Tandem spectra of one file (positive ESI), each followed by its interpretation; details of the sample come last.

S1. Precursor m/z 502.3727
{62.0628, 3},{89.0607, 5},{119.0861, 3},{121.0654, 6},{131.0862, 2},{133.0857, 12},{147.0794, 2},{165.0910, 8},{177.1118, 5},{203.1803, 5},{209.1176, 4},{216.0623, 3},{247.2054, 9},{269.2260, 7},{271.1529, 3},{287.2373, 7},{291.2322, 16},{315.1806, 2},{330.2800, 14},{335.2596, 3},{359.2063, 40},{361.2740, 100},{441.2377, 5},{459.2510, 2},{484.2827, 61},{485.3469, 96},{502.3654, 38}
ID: Ion formula C27H52NO7+; adduct and structure open. tR 83 s.

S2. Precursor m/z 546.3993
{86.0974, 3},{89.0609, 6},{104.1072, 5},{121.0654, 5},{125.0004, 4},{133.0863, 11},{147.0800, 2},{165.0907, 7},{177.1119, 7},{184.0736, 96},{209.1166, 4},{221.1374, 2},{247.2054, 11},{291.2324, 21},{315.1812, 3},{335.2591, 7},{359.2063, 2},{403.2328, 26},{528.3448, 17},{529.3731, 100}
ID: Neutral losses: NH3 to 529.3731. By mass alone: 89.0609 C4H9O2+. tR 85 s.

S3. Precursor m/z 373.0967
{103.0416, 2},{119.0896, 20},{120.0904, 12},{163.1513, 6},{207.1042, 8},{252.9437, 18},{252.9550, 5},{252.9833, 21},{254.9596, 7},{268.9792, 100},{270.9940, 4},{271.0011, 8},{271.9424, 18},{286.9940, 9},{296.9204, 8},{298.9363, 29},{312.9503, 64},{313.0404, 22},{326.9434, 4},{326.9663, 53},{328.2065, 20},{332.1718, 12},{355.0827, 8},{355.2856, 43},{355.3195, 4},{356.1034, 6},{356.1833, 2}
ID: Reads as metal adduct ion. tR 87 s.

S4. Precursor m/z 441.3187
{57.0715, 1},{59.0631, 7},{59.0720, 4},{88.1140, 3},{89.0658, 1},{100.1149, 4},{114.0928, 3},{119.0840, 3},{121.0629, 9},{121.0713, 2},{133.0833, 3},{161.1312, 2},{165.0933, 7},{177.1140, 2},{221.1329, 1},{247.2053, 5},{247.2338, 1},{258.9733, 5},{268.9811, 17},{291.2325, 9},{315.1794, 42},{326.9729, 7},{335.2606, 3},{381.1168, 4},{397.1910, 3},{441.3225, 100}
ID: Tentative composition C23H46NaO6+. tR 87 s.
Chance of each structure for C23H46O6 [M+Na]+: CC(C)COCCOCCOCCOCCCC(=O)OCCC(C)CC(C)(C)C (0.04); CC(C)CCCCCCOC(=O)CCCOCCOCCOCCOCC(C)C (0.04); 2-heptadecoxy-6-(hydroxymethyl)oxane-3,4,5-triol, CCCCCCCCCCCCCCCCCOC1OC(CO)C(O)C(O)C1O (0.04); none of these (0.88)
Peak assignments: 441.3225 precursor; 335.2606 C21H35O3+; 315.1794 C14H28NaO6+; 247.2053 C15H28NaO+; 121.0629 C6H10NaO+

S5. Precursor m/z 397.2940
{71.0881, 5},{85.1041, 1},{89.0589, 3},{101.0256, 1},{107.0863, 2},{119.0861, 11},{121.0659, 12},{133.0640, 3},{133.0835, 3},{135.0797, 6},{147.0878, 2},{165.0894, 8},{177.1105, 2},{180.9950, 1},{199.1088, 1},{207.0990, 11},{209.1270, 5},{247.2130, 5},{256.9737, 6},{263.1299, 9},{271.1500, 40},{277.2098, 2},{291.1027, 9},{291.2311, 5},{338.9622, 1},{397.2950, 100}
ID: Ion formula C23H41O5+; adduct and structure open. A better scan would help confirm this. tR 90 s.

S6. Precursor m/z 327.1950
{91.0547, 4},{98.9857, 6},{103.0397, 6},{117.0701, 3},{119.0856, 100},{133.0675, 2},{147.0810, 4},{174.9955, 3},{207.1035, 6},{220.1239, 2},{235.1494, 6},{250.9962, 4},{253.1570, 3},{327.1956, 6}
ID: Tentative composition C21H27O3+. tR 92 s.
Peak assignments: 327.1956 precursor; 235.1494 C18H19+; 119.0856 C9H11+; 103.0397 C4H7O3+; 91.0547 C7H7+

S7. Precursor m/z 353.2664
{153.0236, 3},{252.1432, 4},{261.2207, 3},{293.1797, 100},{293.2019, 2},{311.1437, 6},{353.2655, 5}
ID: Tentative composition C21H37O4+. Another ion of the same compound would help confirm this. Much of the strong signal is not assigned to this ion. tR 92 s.

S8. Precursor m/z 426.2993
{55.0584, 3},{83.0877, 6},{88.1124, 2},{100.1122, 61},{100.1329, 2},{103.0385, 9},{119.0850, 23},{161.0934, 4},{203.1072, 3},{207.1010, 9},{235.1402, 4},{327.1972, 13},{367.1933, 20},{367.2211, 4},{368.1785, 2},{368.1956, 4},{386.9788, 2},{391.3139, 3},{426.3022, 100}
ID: Tentative composition C27H40NO3+. tR 93 s.
Peak assignments: 426.3022 precursor; 327.1972 C21H27O3+; 207.1010 C12H15O3+; 203.1072 C13H15O2+; 119.0850 C9H11+; 103.0385 C4H7O3+; 100.1122 C6H14N+; 88.1124 C5H14N+

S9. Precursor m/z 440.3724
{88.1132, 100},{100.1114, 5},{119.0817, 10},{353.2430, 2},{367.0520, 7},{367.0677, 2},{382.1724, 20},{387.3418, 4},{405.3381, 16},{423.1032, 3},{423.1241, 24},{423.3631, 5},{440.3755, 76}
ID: Neutral losses: H2O + NH3 to 405.3381. Candidate ion formulas, none certain: C26H50NO4+ (39% of fragment height). If right, neutral C26H49NO4, [M+H]+. If C26H50NO4+: fragment formulas: 405.3381 C26H45O3+, 100.1114 C6H14N+, 88.1132 C5H14N+. tR 93 s.

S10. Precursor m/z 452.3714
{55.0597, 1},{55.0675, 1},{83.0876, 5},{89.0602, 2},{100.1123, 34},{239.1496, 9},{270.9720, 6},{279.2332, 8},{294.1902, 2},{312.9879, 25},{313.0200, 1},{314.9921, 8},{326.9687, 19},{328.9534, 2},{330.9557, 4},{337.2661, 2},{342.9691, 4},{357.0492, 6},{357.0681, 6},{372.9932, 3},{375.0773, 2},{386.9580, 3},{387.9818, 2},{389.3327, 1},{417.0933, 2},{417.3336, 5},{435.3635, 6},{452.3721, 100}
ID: Neutral losses: H2O + NH3 to 417.3336. By mass alone: 100.1123 C6H14N+, 89.0602 C4H9O2+. tR 93 s.

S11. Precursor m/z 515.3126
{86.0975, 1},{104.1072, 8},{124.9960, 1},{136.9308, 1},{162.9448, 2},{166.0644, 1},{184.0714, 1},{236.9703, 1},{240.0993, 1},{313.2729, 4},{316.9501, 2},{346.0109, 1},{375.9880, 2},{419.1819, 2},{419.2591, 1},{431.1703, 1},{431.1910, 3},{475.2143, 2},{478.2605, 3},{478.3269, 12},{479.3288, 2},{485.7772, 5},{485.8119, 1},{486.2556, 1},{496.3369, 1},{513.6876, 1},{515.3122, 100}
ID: By mass alone: 104.1072 C5H14NO+, 86.0975 C5H12N+. tR 96 s.

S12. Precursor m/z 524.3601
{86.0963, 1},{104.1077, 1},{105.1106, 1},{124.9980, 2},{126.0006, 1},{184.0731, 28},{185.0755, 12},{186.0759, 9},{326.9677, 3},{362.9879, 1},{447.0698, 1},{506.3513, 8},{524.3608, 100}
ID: Tentative composition C26H53NO7P+. The selected precursor is its M+2 isotope peak. tR 96 s.

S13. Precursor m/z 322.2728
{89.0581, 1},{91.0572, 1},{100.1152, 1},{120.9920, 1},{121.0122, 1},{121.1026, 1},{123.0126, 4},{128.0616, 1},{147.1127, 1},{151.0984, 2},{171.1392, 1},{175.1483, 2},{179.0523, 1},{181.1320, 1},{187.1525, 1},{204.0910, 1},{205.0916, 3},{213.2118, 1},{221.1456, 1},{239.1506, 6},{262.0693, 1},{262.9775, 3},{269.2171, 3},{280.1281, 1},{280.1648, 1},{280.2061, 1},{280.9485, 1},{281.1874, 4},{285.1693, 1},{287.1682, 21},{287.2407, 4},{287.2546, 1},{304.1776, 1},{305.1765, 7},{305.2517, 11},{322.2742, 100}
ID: Tentative composition C20H36NO2+. tR 103 s.

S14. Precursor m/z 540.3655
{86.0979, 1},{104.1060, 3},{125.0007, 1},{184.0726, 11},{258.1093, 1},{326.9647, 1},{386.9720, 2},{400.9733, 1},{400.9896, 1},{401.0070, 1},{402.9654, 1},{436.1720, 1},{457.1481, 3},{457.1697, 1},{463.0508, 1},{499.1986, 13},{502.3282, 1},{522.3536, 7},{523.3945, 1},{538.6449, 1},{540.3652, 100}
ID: Tentative composition C26H55NO8P+. Another ion of the same compound would help confirm this. tR 106 s.

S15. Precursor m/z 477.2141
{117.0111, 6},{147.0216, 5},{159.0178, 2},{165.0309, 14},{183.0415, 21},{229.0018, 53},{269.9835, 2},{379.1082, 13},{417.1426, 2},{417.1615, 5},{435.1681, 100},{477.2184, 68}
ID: Tentative composition C22H39O7P2+. tR 108 s.
Peak assignments: 477.2184 precursor; 435.1681 C19H33O7P2+; 417.1615 C19H31O6P2+; 379.1082 C15H25O7P2+; 229.0018 C5H11O6P2+; 165.0309 C5H10O4P+; 147.0216 C5H8O3P+

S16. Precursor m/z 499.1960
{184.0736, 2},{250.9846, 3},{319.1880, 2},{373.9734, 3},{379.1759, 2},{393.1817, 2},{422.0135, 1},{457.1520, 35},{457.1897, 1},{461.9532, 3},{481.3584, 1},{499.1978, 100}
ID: Tentative composition C22H38NaO7P2+. Another ion of the same compound would help confirm this. tR 108 s.
Peak assignments: 499.1978 precursor; 457.1520 C19H32NaO7P2+; 319.1880 C17H28NaO4+; 250.9846 C5H10NaO6P2+

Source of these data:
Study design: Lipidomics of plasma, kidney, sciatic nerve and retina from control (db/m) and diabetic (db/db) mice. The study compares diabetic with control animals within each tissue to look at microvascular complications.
Run type: pooled QC
Data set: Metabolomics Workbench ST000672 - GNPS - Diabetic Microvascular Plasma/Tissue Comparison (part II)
